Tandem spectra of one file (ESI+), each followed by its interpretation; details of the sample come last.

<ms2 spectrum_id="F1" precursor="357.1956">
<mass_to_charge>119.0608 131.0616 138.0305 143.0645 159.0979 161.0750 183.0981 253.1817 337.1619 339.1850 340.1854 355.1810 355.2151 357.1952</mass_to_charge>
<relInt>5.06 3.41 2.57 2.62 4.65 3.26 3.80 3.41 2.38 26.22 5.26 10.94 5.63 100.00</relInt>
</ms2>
Neutral losses: H2O to 339.1850. Candidate ion formulas, none certain: C24H25N2O+ 0.60. The first would be C24H24N2O as [M+H]+. Under C24H25N2O+: assigned ions: 339.1850 C24H23N2+, 119.0608 C7H7N2+. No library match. Elutes at 1.4 min.

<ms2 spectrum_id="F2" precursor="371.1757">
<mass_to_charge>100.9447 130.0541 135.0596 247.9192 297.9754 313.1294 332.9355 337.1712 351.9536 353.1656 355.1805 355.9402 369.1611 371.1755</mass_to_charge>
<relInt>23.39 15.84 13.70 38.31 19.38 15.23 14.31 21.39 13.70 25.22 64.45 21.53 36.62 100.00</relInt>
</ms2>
Ion formula probably C19H24ClN6+. This ion alone may not settle the call. Much of the strong signal is not assigned to this ion. Elutes at 1.4 min.

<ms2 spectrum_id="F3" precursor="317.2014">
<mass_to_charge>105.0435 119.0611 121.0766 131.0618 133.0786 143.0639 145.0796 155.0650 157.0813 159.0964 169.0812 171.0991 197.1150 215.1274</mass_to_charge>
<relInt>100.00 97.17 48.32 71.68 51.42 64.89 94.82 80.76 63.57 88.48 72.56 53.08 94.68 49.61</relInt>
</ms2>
Low-mass fragments fit 121.0766 C7H9N2+. Formula: undetermined. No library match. Elutes at 1.4 min.

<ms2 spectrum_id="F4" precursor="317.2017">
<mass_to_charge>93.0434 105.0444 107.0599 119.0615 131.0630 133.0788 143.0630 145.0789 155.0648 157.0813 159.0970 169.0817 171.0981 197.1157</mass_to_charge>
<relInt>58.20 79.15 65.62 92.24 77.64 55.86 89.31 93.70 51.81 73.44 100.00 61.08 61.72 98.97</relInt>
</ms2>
Low-mass fragments fit 107.0599 C6H7N2+, 105.0444 C6H5N2+. Formula: undetermined. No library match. Elutes at 1.4 min.

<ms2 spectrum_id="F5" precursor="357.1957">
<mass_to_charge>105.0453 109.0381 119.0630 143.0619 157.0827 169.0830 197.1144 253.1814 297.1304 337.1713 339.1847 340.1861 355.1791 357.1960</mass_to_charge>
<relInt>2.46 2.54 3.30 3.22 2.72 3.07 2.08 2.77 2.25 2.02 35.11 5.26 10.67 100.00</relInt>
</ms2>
Neutral losses: H2O to 339.1847. Low-mass fragments fit 105.0453 C6H5N2+. Formula: undetermined. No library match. Elutes at 1.5 min.

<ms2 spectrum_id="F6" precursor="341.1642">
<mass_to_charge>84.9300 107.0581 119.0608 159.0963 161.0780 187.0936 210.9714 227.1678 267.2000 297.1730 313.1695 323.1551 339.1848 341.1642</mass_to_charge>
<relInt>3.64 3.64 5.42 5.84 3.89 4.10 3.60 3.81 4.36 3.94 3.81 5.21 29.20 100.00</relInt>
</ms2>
Neutral losses: CO to 313.1695, CO2 to 297.1730. Low-mass fragments fit 119.0608 C7H7N2+. Formula: undetermined. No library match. Elutes at 1.4 min.

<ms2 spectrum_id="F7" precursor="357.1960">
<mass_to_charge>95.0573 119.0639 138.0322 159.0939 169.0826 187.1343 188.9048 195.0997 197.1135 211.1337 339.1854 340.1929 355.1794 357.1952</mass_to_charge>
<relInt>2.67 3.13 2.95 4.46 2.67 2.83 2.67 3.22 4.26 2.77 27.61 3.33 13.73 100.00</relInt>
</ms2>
Neutral losses: H2O to 339.1854. Candidate ion formulas, none certain: C16H29N4O3S+ 0.22. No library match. Elutes at 1.4 min.

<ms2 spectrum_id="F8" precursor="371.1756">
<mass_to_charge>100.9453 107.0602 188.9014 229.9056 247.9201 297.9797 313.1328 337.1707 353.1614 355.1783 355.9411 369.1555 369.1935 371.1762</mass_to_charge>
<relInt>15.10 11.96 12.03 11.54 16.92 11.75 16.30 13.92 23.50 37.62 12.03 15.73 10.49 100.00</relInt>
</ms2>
Ion formula probably C19H24ClN6+. This ion alone may not settle the call. Elutes at 1.4 min.

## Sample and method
Source: Sarcophyton glaucum
Acquired on: maXis
Preparation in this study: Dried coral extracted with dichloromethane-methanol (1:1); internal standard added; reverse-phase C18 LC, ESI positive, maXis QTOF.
Run details: latitude and longitude as deposited: 7.18 N, 134.36 E; genotype: clade F; extract: dichloromethane-methanol (1:1); method: C18 reverse phase, ESI positive, maXis; material: soft coral tissue, dried
Data set: Sarcophyton coral samples from Palau
Keywords: coral
